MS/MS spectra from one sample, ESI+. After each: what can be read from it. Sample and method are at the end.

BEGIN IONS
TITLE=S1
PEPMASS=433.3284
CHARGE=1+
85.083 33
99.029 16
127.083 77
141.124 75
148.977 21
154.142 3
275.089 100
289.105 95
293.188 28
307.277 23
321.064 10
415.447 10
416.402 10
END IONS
Tentative composition C27H45O4+. This scan alone may not settle the call. Some main peaks are unassigned, so the spectrum may be mixed. tR 78.8 min.

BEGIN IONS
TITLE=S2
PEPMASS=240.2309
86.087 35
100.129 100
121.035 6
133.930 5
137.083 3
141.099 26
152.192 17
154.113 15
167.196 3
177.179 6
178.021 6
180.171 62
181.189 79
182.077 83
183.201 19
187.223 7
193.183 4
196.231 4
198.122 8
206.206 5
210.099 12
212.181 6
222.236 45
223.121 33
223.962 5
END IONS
Tentative composition C15H30NO+. Some main peaks are unassigned, so the spectrum may be mixed. tR 78.5 min.

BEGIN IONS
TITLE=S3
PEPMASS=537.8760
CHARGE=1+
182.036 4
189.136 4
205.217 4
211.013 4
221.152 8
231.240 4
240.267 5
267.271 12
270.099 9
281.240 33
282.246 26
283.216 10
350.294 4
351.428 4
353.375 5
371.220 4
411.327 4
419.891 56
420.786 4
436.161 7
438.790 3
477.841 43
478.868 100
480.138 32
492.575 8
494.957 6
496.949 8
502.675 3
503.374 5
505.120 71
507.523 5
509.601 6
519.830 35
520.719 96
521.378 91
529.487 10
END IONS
Likely inorganic or metal-containing ion. This scan alone may not settle the call. (p = 0.78). tR 79.5 min.

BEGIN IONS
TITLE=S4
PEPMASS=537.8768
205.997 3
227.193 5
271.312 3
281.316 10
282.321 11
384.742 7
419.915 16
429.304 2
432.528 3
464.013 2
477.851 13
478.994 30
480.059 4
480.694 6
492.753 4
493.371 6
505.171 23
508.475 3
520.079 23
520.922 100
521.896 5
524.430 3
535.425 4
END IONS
Likely inorganic or metal-containing ion. This scan alone may not settle the call. (p = 0.78). tR 78.5 min.

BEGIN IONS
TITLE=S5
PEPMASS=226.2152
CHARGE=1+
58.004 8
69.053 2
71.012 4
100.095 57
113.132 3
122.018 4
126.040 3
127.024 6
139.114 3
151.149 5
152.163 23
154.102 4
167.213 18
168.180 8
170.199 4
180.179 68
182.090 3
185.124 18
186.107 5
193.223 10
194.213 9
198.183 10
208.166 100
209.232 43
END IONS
Tentative composition C14H28NO+. This scan alone may not settle the call. Some main peaks are unassigned, so the spectrum may be mixed. tR 78.7 min.

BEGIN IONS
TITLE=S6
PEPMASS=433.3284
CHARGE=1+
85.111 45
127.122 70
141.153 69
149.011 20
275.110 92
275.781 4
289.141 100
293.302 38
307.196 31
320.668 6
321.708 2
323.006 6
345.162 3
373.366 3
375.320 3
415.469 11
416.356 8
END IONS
Tentative composition C27H45O4+. This scan alone may not settle the call. Some main peaks are unassigned, so the spectrum may be mixed. tR 77.8 min.

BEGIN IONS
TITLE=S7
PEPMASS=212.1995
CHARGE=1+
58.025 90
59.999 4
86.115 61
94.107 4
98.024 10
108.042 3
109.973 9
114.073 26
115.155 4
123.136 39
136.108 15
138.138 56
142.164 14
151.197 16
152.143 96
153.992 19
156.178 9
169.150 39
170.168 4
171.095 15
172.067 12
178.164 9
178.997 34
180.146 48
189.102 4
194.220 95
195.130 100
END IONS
Tentative composition C13H26NO+. Some main peaks are unassigned, so the spectrum may be mixed. tR 78.1 min.

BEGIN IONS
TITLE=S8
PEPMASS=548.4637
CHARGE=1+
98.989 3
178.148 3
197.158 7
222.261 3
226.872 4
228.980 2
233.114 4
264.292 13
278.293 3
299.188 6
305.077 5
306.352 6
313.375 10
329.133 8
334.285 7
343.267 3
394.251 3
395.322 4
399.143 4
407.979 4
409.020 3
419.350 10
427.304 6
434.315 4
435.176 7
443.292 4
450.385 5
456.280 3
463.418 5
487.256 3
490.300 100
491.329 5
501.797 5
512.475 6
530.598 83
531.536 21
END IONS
Tentative composition C34H62NO4+. This scan alone may not settle the call. tR 78.1 min.

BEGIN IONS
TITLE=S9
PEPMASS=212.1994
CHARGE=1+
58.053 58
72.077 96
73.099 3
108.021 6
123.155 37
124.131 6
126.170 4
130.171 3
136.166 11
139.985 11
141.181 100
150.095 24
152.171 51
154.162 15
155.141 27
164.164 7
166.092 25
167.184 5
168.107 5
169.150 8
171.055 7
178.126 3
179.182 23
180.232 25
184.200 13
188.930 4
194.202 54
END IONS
Tentative composition C13H26NO+. This scan alone may not settle the call. Some main peaks are unassigned, so the spectrum may be mixed. tR 79.2 min.

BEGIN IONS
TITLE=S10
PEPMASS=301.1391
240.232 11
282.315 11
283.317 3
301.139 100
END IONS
Tentative composition C16H22NaO4+. tR 78.0 min.

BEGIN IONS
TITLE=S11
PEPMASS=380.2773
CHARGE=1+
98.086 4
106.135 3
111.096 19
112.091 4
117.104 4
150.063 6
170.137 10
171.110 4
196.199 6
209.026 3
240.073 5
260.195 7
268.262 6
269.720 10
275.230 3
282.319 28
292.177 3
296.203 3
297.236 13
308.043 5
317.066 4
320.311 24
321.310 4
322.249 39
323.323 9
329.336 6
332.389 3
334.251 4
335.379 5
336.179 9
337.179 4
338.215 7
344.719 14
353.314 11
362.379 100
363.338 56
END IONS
Tentative composition C22H38NO4+. This scan alone may not settle the call. tR 78.0 min.

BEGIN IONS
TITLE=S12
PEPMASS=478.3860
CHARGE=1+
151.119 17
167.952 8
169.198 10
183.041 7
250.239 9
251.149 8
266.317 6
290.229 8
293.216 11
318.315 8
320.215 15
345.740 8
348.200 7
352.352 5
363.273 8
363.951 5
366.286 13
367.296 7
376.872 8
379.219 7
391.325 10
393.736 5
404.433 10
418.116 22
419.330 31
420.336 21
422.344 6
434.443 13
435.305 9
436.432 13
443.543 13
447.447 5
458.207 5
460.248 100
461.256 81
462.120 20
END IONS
Composition C29H52NO4+; not identified further. This scan alone may not settle the call. Some main peaks are unassigned, so the spectrum may be mixed. tR 79.3 min.

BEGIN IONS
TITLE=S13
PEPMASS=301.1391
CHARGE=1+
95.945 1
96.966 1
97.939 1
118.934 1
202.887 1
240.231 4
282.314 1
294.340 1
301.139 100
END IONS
Composition C16H22NaO4+; not identified further. This scan alone may not settle the call. tR 79.1 min.

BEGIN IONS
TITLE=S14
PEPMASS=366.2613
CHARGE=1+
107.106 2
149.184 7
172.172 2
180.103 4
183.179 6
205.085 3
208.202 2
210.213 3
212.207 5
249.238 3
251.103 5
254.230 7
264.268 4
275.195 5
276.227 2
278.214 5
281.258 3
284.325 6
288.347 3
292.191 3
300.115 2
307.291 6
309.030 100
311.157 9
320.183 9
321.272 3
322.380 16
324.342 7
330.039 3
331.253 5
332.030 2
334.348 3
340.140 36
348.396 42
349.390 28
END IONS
Tentative composition C21H36NO4+. This scan alone may not settle the call. Some main peaks are unassigned, so the spectrum may be mixed. tR 79.3 min.

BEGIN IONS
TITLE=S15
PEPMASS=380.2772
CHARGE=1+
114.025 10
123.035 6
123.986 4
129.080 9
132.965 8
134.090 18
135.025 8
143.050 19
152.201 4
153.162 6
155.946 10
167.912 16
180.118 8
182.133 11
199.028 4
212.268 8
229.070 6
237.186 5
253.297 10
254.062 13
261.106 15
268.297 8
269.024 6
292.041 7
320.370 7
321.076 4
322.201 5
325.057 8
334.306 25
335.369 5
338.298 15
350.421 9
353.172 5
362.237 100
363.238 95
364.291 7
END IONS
Tentative composition C22H38NO4+. tR 79.1 min.

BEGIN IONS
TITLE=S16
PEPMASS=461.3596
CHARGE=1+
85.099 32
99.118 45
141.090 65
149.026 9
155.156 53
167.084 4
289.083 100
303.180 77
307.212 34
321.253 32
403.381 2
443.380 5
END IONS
Tentative composition C29H49O4+. This spectrum alone may not be enough to confirm it. Some main peaks are unassigned, so the spectrum may be mixed. tR 78.6 min.

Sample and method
Organism: Homo sapiens
MS platform: LTQ Orbitrap Velos
Treatment: icMERS-CoV infection
Time: 48 h
Method: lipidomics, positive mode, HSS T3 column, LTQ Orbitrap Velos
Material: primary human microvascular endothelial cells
Extract: MPLEx chloroform phase (lipids)
Project: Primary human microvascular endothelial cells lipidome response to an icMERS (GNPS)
Tags: omics, lipidomics, MERS-CoV
